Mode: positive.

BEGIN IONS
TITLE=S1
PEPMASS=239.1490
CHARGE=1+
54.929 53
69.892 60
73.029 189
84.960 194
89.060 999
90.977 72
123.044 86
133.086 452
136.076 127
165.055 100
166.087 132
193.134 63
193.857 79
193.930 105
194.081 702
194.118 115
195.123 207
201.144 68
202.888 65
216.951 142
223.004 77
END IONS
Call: [M+H]+ of C10H22O6; probably pentaethylene glycol, OCCOCCOCCOCCOCCO or a near isomer. Eluted at 0.9 min.
Annotated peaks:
- m/z 195.123 C8H19O5+ loss of C2H4O
- m/z 133.086 C6H13O3+
- m/z 123.044 C7H7O2+
- m/z 89.060 C4H9O2+
- m/z 73.029 C3H5O2+
Possible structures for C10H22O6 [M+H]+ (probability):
- 0.44 pentaethylene glycol, OCCOCCOCCOCCOCCO
- 0.56 not listed

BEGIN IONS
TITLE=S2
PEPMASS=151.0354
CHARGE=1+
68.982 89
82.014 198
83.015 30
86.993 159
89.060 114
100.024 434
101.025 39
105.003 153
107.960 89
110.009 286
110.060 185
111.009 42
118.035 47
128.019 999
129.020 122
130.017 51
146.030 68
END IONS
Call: Probably not a sample metabolite as such: magnesium adduct ion, MgC5H7N2O2+. Eluted at 0.9 min.

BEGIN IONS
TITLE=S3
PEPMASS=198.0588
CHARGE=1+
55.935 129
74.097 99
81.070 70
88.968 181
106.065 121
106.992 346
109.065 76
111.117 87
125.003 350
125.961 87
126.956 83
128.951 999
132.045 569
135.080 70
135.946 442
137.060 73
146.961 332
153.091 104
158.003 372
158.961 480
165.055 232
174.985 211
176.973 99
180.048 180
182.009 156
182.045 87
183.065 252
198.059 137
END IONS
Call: Precursor loses H2O to 180.048. Fragments with one fitting formula: 137.060 C8H9O2+, 135.080 C9H11O+, 109.065 C7H9O+, 106.065 C7H8N+, 81.070 C6H9+. Formula: undetermined. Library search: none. Eluted at 0.9 min.

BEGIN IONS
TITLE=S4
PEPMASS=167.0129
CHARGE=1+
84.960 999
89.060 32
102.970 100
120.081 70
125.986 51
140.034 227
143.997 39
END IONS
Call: Probably not a sample metabolite as such: calcium adduct ion, CaC5H7N2O2+. Eluted at 0.9 min.

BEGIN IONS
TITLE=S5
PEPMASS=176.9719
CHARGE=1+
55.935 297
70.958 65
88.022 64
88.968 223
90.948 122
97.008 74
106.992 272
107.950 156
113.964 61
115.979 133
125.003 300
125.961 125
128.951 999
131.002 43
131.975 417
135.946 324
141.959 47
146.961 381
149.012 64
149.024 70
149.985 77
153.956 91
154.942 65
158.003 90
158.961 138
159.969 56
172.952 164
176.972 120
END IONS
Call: Likely inorganic or metal-containing ion. Eluted at 0.9 min.

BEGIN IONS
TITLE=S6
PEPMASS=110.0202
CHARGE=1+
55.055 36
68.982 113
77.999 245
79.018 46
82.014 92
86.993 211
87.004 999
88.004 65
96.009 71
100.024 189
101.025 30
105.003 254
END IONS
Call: Probably not a sample metabolite as such: magnesium adduct ion, MgC2H4N3O+. Eluted at 0.9 min.

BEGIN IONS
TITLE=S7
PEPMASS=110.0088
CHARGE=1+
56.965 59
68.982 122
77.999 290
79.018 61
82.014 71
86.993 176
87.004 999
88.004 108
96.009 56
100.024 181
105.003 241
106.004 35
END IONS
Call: Probably not a sample metabolite as such: magnesium adduct ion, MgC3H4NO2+. Eluted at 0.9 min.

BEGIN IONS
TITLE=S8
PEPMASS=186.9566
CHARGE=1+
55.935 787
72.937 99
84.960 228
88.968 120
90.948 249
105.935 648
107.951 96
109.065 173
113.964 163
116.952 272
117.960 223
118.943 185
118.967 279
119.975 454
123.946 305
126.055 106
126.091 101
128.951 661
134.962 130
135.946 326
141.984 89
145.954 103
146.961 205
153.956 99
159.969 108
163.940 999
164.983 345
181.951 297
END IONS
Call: Likely inorganic or metal-containing ion. Eluted at 0.9 min.

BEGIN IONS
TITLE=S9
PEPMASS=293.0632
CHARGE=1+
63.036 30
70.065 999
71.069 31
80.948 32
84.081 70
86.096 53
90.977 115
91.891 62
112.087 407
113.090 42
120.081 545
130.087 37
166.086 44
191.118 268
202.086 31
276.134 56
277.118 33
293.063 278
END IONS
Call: Fragments with one fitting formula: 112.087 C5H10N3+, 86.096 C5H12N+, 84.081 C5H10N+, 70.065 C4H8N+. Formula: undetermined. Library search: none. Eluted at 1.0 min.

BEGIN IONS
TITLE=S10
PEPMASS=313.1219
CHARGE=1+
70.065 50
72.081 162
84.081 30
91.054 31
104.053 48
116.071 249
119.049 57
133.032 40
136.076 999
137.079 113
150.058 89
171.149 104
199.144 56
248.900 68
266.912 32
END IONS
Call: [M+H]+ of C14H20N2O4S; probably Tyr-Met, CSCCC(NC(=O)C(N)Cc1ccc(O)cc1)C(=O)O or a near isomer. Eluted at 1.0 min.
Annotated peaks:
- m/z 199.144 C10H19N2O2+
- m/z 150.058 C5H12NO2S+
- m/z 136.076 C8H10NO+
- m/z 119.049 C8H7O+
- m/z 116.071 C5H10NO2+
- m/z 104.053 C4H10NS+
- m/z 72.081 C4H10N+
- m/z 70.065 C4H8N+
Possible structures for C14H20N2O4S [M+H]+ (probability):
- 0.71 Tyr-Met, CSCCC(NC(=O)C(N)Cc1ccc(O)cc1)C(=O)O
- 0.05 Methionyl-tyrosine, CSCCC(N)C(=O)NC(Cc1ccc(O)cc1)C(=O)O
- 0.24 not listed

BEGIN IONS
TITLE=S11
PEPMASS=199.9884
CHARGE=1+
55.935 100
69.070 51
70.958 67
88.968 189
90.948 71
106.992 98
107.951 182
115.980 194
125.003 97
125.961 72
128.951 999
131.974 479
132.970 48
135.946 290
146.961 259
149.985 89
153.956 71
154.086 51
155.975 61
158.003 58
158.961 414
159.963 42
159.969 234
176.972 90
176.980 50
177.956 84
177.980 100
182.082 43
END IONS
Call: Likely inorganic or metal-containing ion. Eluted at 1.0 min.

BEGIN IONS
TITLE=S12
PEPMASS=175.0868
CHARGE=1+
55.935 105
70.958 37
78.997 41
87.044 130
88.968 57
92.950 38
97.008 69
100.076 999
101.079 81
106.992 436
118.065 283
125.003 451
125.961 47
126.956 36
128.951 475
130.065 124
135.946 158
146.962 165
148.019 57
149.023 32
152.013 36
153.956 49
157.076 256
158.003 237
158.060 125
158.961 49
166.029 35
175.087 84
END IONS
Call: Likely formula C10H10N2O ([M+H]+, ion C10H11N2O+). Much of the strong signal is not assigned to this ion. Eluted at 1.0 min.

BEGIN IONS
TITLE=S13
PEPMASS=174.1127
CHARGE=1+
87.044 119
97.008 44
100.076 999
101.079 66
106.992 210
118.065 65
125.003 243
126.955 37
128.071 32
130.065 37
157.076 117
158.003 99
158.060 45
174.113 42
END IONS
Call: Likely formula C8H15NO3 ([M+H]+, ion C8H16NO3+). Eluted at 1.0 min.
Annotated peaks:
- m/z 174.113 C8H16NO3+ precursor
- m/z 100.076 C5H10NO+ loss of C3H6O2
- m/z 87.044 C4H7O2+ loss of C4H9NO

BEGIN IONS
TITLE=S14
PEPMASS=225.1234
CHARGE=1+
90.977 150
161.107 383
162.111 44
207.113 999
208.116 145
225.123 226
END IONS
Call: Tentative composition C11H17N2O3+. This ion alone may not settle the call. Eluted at 1.1 min.
Annotated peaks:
- m/z 225.123 C11H17N2O3+ precursor
- m/z 207.113 C11H15N2O2+ loss of H2O
- m/z 161.107 C10H13N2+ loss of CH2O2 + H2O

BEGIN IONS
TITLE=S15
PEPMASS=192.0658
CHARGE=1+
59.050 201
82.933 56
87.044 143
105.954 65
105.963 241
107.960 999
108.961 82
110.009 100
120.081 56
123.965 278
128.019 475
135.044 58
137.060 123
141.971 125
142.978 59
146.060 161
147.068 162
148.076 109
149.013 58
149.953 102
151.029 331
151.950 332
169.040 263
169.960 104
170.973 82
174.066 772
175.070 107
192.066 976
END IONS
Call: Tentative composition C10H10NO3+. This scan alone may not settle the call. Much of the strong signal is not assigned to this ion. Eluted at 1.1 min.

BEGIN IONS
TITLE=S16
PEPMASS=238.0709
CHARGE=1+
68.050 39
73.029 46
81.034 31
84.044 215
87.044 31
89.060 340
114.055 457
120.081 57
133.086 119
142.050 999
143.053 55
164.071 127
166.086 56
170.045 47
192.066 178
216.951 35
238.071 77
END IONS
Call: Tentatively O=C(CN1C(=O)CCC1C(=O)O)c1ccco1 (C11H11NO5, [M+H]+). Eluted at 1.1 min.
Annotated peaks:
- m/z 238.071 C11H12NO5+ precursor
- m/z 192.066 C10H10NO3+ loss of CH2O2
- m/z 170.045 C7H8NO4+ loss of C4H4O
- m/z 166.086 C9H12NO2+ loss of C2O3
- m/z 164.071 C9H10NO2+ loss of C2H2O3
- m/z 142.050 C6H8NO3+ loss of C5H4O2
- m/z 120.081 C8H10N+
- m/z 114.055 C5H8NO2+
- m/z 84.044 C4H6NO+
- m/z 73.029 C3H5O2+
Possible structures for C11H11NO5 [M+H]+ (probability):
- 0.69 O=C(CN1C(=O)CCC1C(=O)O)c1ccco1
- 0.31 not listed

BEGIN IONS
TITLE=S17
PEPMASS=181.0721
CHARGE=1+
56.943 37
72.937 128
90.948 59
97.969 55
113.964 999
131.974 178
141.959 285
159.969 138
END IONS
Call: The ion is C7H9N4O2+. This scan alone may not settle the call. Much of the strong signal is not assigned to this ion. Eluted at 1.1 min.

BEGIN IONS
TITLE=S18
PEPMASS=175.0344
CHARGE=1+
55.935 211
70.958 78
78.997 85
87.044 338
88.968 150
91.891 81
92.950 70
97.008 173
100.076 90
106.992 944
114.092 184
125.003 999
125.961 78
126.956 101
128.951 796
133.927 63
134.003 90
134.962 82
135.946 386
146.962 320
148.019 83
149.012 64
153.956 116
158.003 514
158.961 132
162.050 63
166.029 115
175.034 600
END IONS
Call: Formula: undetermined. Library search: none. Eluted at 1.1 min.

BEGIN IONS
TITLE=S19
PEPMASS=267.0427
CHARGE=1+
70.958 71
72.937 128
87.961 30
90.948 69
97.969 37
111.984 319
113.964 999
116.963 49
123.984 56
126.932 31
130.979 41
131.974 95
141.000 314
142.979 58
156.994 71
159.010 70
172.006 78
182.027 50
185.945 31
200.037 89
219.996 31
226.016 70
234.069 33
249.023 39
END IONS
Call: Probably not a sample metabolite as such: iron adduct ion, FeC10H15N2O3+. Eluted at 1.2 min.

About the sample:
Organism: Homo sapiens
MS platform: Q Exactive
Study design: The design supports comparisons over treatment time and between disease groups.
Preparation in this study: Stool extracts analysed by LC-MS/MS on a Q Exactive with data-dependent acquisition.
Time: week 6
Material: feces
Clinical group: ulcerative colitis
Data set: Untargeted Metabolomics Samples UCSD
Tags: untargeted metabolomics, LCMS
MassIVE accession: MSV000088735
